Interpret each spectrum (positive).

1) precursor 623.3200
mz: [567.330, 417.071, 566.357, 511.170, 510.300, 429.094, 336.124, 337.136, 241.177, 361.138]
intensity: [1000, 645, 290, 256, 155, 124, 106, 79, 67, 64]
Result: Tentative composition C33H51O7P2+. The selected precursor is its M+2 isotope peak. Retention time: 87.6 min.

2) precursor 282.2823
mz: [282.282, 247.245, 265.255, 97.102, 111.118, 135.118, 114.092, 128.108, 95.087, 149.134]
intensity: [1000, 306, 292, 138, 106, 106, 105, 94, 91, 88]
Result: Tentatively the lipid FA 18:1 amide (C18H35NO, [M+H]+). Retention time: 88.0 min.
Peak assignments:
  95.087 C7H11+
  97.102 C7H13+
  111.118 C8H15+
  114.092 C6H12NO+
  128.108 C7H14NO+
  135.118 C10H15+
  149.134 C11H17+
  247.245 C18H31+ loss of H2O + NH3
  265.255 C18H33O+ loss of NH3
  282.282 precursor

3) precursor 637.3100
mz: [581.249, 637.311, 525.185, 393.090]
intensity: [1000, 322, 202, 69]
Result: Mass differences fit C4H8 to 581.249. Ranked ion formulas (unconfirmed): C29H49O15+, score 0.39. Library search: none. Retention time: 88.5 min.

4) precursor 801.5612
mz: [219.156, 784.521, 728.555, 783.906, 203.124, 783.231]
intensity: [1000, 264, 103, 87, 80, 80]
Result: Tentative composition C48H73N4O6+. Another ion of the same compound would help confirm this. Retention time: 88.6 min.

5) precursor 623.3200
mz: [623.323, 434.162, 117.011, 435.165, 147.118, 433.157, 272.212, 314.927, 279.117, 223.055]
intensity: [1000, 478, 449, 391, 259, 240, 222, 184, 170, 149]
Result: Likely formula C33H50O7P2 ([M+H]+, ion C33H51O7P2+). The selected precursor is its M+2 isotope peak. Retention time: 88.6 min.

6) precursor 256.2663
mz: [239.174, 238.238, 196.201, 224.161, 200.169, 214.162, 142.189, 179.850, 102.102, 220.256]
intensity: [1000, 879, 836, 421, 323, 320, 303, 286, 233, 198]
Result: Tentative composition C16H34NO+. A better scan would help confirm this. Much of the strong signal is not assigned to this ion. Retention time: 88.7 min.

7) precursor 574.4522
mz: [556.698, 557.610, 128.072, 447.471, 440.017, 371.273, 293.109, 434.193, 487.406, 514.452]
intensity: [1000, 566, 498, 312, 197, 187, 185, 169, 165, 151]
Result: Tentative composition C35H60NO5+. A better scan would help confirm this. Much of the strong signal is not assigned to this ion. Retention time: 88.8 min.

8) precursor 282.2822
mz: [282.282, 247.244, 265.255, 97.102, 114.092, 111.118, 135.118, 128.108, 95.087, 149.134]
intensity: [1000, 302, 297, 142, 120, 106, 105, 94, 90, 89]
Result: Tentatively the lipid FA 18:1 amide (C18H35NO, [M+H]+). Retention time: 89.1 min.
Peak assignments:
  95.087 C7H11+
  97.102 C7H13+
  111.118 C8H15+
  114.092 C6H12NO+
  128.108 C7H14NO+
  135.118 C10H15+
  149.134 C11H17+
  247.244 C18H31+ loss of H2O + NH3
  265.255 C18H33O+ loss of NH3
  282.282 precursor

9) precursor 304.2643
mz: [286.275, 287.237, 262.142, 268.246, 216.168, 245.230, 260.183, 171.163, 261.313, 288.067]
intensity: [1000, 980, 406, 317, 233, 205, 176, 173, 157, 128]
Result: Mass differences fit NH3 to 287.237, 2 H2O to 268.246. No confident formula. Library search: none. Retention time: 89.4 min.

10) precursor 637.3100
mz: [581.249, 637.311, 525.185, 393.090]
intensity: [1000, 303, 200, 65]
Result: Mass differences fit C4H8 to 581.249. Ranked ion formulas (unconfirmed): C29H49O15+, score 0.39. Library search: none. Retention time: 89.6 min.

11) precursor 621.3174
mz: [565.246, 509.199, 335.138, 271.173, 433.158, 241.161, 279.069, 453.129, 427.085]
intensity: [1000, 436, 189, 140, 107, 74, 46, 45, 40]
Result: Composition C33H51O7P2+; not identified further. A better scan would help confirm this. Retention time: 89.7 min.

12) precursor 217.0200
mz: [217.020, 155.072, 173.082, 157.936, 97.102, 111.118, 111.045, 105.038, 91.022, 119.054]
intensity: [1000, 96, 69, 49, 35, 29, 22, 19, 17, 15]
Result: No confident formula. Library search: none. Retention time: 89.8 min.

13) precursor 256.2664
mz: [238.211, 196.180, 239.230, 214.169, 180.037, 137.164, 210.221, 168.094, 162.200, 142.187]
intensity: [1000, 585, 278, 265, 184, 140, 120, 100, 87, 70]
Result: Tentative composition C16H34NO+. A better scan would help confirm this. Much of the strong signal is not assigned to this ion. Retention time: 89.8 min.

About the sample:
Organism: Mus musculus
Instrument: LTQ Orbitrap Velos
Preparation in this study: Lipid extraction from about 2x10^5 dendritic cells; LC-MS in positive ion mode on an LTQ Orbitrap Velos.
Time: 12 h
Material: dendritic cells
Method: lipidomics, positive mode, LTQ Orbitrap Velos
Treatment: West Nile virus wild type (WNV-NY)
Data set: Mouse dendritic cell lipidome response to wild-type West Nile virus (WNV-NY)
